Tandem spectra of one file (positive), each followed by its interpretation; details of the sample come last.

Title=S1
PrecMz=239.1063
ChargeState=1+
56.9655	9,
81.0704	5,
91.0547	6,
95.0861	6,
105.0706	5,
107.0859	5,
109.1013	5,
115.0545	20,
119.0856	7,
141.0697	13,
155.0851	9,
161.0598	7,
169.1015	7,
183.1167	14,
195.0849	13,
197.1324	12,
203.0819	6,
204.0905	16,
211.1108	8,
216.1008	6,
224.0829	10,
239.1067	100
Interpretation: Best ion formula, uncertain: C16H15O2+. A better scan would help confirm this. RT = 4.8 min

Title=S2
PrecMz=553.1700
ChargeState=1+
69.0342	6 (C4H5O+),
81.0340	14 (C5H5O+),
85.0290	3,
97.0288	12 (C5H5O2+),
105.0338	93 (C7H5O+),
106.0369	3,
109.0286	17 (C6H5O2+),
123.0442	10 (C7H7O2+),
127.0389	10 (C6H7O3+),
137.0596	6 (C8H9O2+),
147.0441	15 (C9H7O2+),
167.0340	16 (C8H7O4+),
185.0447	3,
209.0442	20 (C10H9O5+),
233.0446	4,
249.0755	26 (C13H13O5+),
275.0549	16 (C14H11O6+),
287.0910	100,
288.0925	5,
291.1033	3,
395.1124	4 (C22H19O7+),
465.3724	3
Interpretation: Ion C29H29O11+, likely [M+H]+ of C29H28O11; structure open. RT = 4.8 min

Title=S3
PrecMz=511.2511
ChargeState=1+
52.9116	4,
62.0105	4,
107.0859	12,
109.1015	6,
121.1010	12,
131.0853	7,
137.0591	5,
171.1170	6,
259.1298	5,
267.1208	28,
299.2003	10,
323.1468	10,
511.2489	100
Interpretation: Fragments with one fitting formula: 171.1170 C13H15+, 121.1010 C9H13+, 109.1015 C8H13+, 107.0859 C8H11+. Formula: undetermined. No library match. RT = 4.7 min

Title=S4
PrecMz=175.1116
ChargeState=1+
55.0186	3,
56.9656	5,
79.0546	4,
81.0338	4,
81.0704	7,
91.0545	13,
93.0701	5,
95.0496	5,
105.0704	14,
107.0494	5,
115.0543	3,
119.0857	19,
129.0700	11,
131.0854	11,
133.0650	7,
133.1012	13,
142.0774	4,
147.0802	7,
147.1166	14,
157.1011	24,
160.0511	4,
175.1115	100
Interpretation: Precursor loses H2O to 157.1011, CO to 147.1166, C2H2O to 133.1012, C2H6O to 129.0700. Fragments with one fitting formula: 157.1011 C12H13+, 133.1012 C10H13+, 131.0854 C10H11+, 129.0700 C10H9+, 119.0857 C9H11+, 115.0543 C9H7+, 107.0494 C7H7O+, 105.0704 C8H9+, 95.0496 C6H7O+, 93.0701 C7H9+, 91.0545 C7H7+, 81.0704 C6H9+, 81.0338 C5H5O+, 79.0546 C6H7+. Formula: undetermined. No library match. RT = 4.7 min

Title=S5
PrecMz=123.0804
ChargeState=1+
55.9352	4,
56.9655	24,
67.0549	27 (C5H7+ (C3H4O lost)),
70.0132	7,
72.9377	30,
79.0184	54 (C5H3O+ (C3H8 lost)),
79.0548	15 (C6H7+ (C2H4O lost)),
81.0342	4 (C5H5O+ (C3H6 lost)),
81.0704	57 (C6H9+ (C2H2O lost)),
88.0236	59,
90.9482	10,
93.0704	4 (C7H9+ (CH2O lost)),
95.0494	14 (C6H7O+ (C2H4 lost)),
95.0859	26 (C7H11+ (CO lost)),
97.0286	4,
100.0184	3,
100.0245	17,
105.0698	4 (C8H9+ (H2O lost)),
109.0230	3,
113.9640	6,
118.0350	12,
123.0806	100 (C8H11O+ precursor)
Interpretation: Ion C8H11O+, likely [M+H]+ of C8H10O; structure open. RT = 4.8 min

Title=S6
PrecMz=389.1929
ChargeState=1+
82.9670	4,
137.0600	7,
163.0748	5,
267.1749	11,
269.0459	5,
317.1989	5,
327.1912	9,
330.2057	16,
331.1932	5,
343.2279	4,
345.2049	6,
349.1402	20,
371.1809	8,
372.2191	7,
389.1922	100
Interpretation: Best ion formula, uncertain: C20H30NaO6+. RT = 4.8 min

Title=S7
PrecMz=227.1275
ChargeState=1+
55.0550	20 (C4H7+),
67.0548	20 (C5H7+),
79.0547	15 (C6H7+),
81.0705	16 (C6H9+),
83.0860	13 (C6H11+),
91.0550	10 (C7H7+),
93.0702	13 (C7H9+),
95.0860	11 (C7H11+),
97.1016	42 (C7H13+),
107.0860	21 (C8H11+),
109.1015	16 (C8H13+),
117.0702	16 (C9H9+),
125.0963	64 (C8H13O+),
135.0802	11 (C9H11O+ (C3H8O3 lost)),
139.1119	14 (C9H15O+ (C3H4O3 lost)),
143.0854	13 (C11H11+ (CH8O4 lost)),
157.1013	13,
171.0808	25,
171.1168	22,
185.1323	12,
189.1117	34 (C9H17O4+ (C3H2 lost)),
227.1275	100 (C12H19O4+ precursor)
Interpretation: Ion C12H19O4+, likely [M+H]+ of C12H18O4; structure open. A better scan would help confirm this. RT = 4.9 min.
Possible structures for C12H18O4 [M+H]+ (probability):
0.12 C#CCOC(=O)CCCCCCCC(=O)O (in silico)
0.03 8-but-3-yn-2-yloxy-8-oxooctanoic acid, C#CC(C)OC(=O)CCCCCCC(=O)O
0.85 something else

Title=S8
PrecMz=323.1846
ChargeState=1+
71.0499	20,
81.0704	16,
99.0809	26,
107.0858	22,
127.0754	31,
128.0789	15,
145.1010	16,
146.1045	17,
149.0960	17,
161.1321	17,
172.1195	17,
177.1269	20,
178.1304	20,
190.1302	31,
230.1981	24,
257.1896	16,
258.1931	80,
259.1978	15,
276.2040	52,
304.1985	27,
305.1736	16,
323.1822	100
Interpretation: Precursor loses C6H10O4 to 177.1269, C6H10O5 to 161.1321. Fragments with one fitting formula: 172.1195 C6H14N5O+, 145.1010 C11H13+, 127.0754 C7H11O2+, 107.0858 C8H11+, 99.0809 C6H11O+, 81.0704 C6H9+, 71.0499 C4H7O+. Formula: undetermined. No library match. RT = 4.7 min

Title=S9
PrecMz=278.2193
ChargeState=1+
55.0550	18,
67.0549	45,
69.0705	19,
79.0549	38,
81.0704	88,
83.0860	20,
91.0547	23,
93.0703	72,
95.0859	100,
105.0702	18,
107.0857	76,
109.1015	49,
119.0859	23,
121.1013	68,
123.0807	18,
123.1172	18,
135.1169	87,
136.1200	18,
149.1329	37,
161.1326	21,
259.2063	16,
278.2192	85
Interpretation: Ion C18H29O2+, likely [M+H-H2O]+ of C18H30O3; structure open. What was isolated is the M+1 isotope of that ion. RT = 4.8 min

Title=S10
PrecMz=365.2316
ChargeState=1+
71.0498	12 (C4H7O+),
95.0859	12 (C7H11+),
113.0963	63 (C7H13O+),
133.1011	13 (C10H13+),
141.0907	30 (C8H13O2+),
159.1170	15 (C12H15+),
171.1167	24 (C13H15+),
173.1324	47 (C13H17+),
183.1164	17 (C14H15+),
185.1321	17 (C14H17+),
199.1483	18 (C15H19+),
201.1273	13 (C14H17O+),
217.1220	19 (C14H17O2+),
241.1945	40,
259.2055	27 (C18H27O+),
267.1579	22,
269.1884	24,
279.1586	100,
287.2003	83,
305.2099	17,
347.1835	13,
365.2321	68 (C21H33O5+ precursor)
Interpretation: Ion C21H33O5+, likely [M+H]+ of C21H32O5; structure open. RT = 4.7 min

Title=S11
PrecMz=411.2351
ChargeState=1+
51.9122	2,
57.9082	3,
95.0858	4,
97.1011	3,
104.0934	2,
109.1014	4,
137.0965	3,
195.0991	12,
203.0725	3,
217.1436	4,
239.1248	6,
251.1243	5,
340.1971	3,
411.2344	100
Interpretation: Fragments with one fitting formula: 137.0965 C9H13O+, 109.1014 C8H13+, 97.1011 C7H13+, 95.0858 C7H11+. Formula: undetermined. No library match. RT = 4.7 min

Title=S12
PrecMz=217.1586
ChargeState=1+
56.9654	9,
93.0340	14 (C6H5O+),
95.0858	7 (C7H11+),
105.0704	6 (C8H9+),
107.0859	6 (C8H11+),
109.1015	15 (C8H13+),
123.1167	17 (C9H15+ (C6H6O lost)),
129.0699	7 (C10H9+ (C5H12O lost)),
133.1010	6 (C10H13+ (C5H8O lost)),
135.0803	5 (C9H11O+ (C6H10 lost)),
143.0853	7 (C11H11+ (C4H10O lost)),
147.0805	6 (C10H11O+ (C5H10 lost)),
157.1012	8 (C12H13+ (C3H8O lost)),
171.1163	14 (C13H15+ (C2H6O lost)),
173.0904	19,
173.1325	7 (C13H17+ (C2H4O lost)),
181.0880	5,
182.0963	8,
189.0670	6,
199.1480	14 (C15H19+ (H2O lost)),
203.0826	23,
217.1586	100 (C15H21O+ precursor)
Interpretation: Composition C15H21O+; not identified further. RT = 4.9 min

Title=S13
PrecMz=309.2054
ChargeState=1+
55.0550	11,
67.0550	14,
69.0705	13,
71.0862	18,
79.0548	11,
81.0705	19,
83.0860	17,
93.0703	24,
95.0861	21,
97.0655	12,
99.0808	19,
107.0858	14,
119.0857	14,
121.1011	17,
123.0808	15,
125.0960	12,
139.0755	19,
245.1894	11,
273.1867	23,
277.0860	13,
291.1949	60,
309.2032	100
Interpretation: Precursor loses H2O to 291.1949, CH2O2 + H2O to 245.1894. Fragments with one fitting formula: 125.0960 C8H13O+, 123.0808 C8H11O+, 121.1011 C9H13+, 119.0857 C9H11+, 107.0858 C8H11+, 99.0808 C6H11O+, 97.0655 C6H9O+, 95.0861 C7H11+, 93.0703 C7H9+, 83.0860 C6H11+, 81.0705 C6H9+, 79.0548 C6H7+, 71.0862 C5H11+, 69.0705 C5H9+. Formula: undetermined. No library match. RT = 4.9 min

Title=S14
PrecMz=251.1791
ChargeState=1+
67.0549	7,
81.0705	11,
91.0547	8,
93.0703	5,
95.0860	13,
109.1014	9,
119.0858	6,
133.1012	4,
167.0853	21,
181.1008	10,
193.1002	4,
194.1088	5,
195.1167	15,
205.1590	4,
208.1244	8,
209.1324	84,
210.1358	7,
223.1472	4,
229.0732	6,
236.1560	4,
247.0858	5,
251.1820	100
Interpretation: Precursor loses C3H6 to 209.1324, C4H8 to 195.1167. Ranked ion formulas (unconfirmed): C19H23+, score 0.83. Assuming C19H23+: peaks explained: 209.1324 C16H17+, 195.1167 C15H15+, 181.1008 C14H13+, 167.0853 C13H11+, 133.1012 C10H13+, 119.0858 C9H11+, 109.1014 C8H13+, 95.0860 C7H11+, 93.0703 C7H9+, 91.0547 C7H7+, 81.0705 C6H9+, 67.0549 C5H7+. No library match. RT = 4.9 min

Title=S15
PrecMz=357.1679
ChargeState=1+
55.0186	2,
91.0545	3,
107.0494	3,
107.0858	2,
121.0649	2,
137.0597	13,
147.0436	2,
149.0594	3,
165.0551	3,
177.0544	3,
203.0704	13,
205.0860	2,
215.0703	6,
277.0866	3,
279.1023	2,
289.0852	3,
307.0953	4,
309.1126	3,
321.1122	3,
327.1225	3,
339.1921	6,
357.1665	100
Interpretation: Fragments with one fitting formula: 121.0649 C8H9O+, 107.0858 C8H11+, 107.0494 C7H7O+, 91.0545 C7H7+. Formula: undetermined. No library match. RT = 5.0 min

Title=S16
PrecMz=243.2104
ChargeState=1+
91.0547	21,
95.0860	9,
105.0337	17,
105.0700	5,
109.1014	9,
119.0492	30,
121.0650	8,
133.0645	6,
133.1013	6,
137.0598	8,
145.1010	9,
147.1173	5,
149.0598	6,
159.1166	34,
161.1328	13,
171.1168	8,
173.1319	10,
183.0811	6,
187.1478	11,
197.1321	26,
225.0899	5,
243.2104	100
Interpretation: Composition C18H27+; not identified further. RT = 4.8 min

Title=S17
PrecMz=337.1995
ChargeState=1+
71.0860	9 (C5H11+),
81.0705	9 (C6H9+),
91.0547	8 (C7H7+),
93.0704	7 (C7H9+),
95.0860	9 (C7H11+),
99.0809	6 (C6H11O+),
107.0858	7 (C8H11+),
121.1008	6 (C9H13+),
123.0805	6 (C8H11O+),
133.1018	6 (C10H13+),
139.1114	8 (C9H15O+),
141.0907	6 (C8H13O2+),
145.1019	8 (C11H13+),
153.0906	7 (C9H13O2+),
177.0916	6 (C11H13O2+),
185.1324	7 (C14H17+),
205.1203	6,
227.1079	8,
273.1858	6 (C18H25O2+ (CH2O2 + H2O lost)),
277.1424	9,
319.1870	11,
337.2025	100 (C19H29O5+ precursor)
Interpretation: Best ion formula, uncertain: C19H29O5+. This ion alone may not settle the call. RT = 4.7 min

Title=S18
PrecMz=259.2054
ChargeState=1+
81.0704	23 (C6H9+),
91.0546	13 (C7H7+),
95.0859	22 (C7H11+),
105.0702	27 (C8H9+),
119.0857	26 (C9H11+),
121.0284	89,
131.0856	28 (C10H11+),
143.0855	18 (C11H11+),
145.1010	23 (C11H13+),
147.1168	17 (C11H15+),
157.1013	45 (C12H13+),
159.1169	31 (C12H15+),
161.1326	14 (C12H17+ (C6H10O lost)),
171.1169	50 (C13H15+ (C5H12O lost)),
172.1198	19,
173.1324	87 (C13H17+ (C5H10O lost)),
185.1329	14 (C14H17+ (C4H10O lost)),
199.1478	13 (C15H19+ (C3H8O lost)),
213.1276	19,
213.1632	47,
241.1951	28 (C18H25+ (H2O lost)),
259.2052	100 (C18H27O+ precursor)
Interpretation: Composition C18H27O+; not identified further. RT = 4.7 min

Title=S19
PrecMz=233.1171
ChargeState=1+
56.9655	9,
81.0704	10 (C6H9+),
95.0859	6 (C7H11+),
105.0701	13 (C8H9+),
109.0645	7 (C7H9O+),
119.0854	10 (C9H11+),
133.1018	8 (C10H13+),
145.1009	10 (C11H13+ (C3H4O3 lost)),
147.1164	9 (C11H15+ (C3H2O3 lost)),
159.0802	6 (C11H11O+ (C3H6O2 lost)),
159.1160	27,
161.1324	24 (C12H17+ (C2O3 lost)),
163.0747	6,
173.1322	17,
177.8280	5,
187.1119	17 (C13H15O+ (CH2O2 lost)),
187.1481	20,
188.1200	7 (C13H16O+•),
189.1274	18 (C13H17O+ (CO2 lost)),
198.0901	7,
215.1446	7,
233.1168	100 (C14H17O3+ precursor)
Interpretation: Composition C14H17O3+; not identified further. RT = 4.8 min

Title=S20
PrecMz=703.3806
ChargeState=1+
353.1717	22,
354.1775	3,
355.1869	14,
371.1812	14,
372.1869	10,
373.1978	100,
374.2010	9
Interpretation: Ranked ion formulas (unconfirmed): C37H55N2O11+, score 0.08. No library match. RT = 4.6 min

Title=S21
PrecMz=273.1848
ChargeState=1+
81.0704	26 (C6H9+),
95.0860	22 (C7H11+),
105.0699	17 (C8H9+),
107.0856	19 (C8H11+),
109.1015	18 (C8H13+),
119.0859	17 (C9H11+),
131.0855	23 (C10H11+),
133.1014	22 (C10H13+),
145.1011	29 (C11H13+),
147.1166	21 (C11H15+),
153.0183	18,
157.1011	16 (C12H13+),
171.0800	18 (C12H11O+),
171.1165	24 (C13H15+),
199.1478	14 (C15H19+ (C3H6O2 lost)),
213.1642	20 (C16H21+ (C2H4O2 lost)),
227.1434	40 (C16H19O+ (C2H6O lost)),
227.1787	29,
255.1376	44,
255.1741	14 (C18H23O+ (H2O lost)),
255.2112	19,
273.1845	100 (C18H25O2+ precursor)
Interpretation: Composition C18H25O2+; not identified further. RT = 4.9 min

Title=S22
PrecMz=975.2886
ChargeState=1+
69.0342	10 (C4H5O+),
95.0495	6 (C6H7O+),
105.0339	100 (C7H5O+),
107.0494	33 (C7H7O+),
127.0387	10 (C6H7O3+),
133.0261	30 (C6H6NaO2+),
135.0415	10 (C6H8NaO2+),
162.0284	31 (C7H7NaO3+•),
179.0313	32 (C7H8NaO4+),
185.0430	5 (C6H10NaO5+),
237.0522	4 (C13H10NaO3+),
255.0626	8 (C13H12NaO4+),
273.0725	11,
274.8167	4,
289.0674	10,
335.0738	9 (C14H16NaO8+),
447.1252	7 (C29H19O5+),
534.1539	4,
541.1686	5 (C26H30NaO11+),
680.8882	4,
746.7859	4,
952.2662	4
Interpretation: Best ion formula, uncertain: C47H52NaO21+. RT = 4.7 min

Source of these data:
Acquired on: Q Exactive
This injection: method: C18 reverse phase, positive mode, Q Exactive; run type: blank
Project: ONR Primary - Stool and Plasma
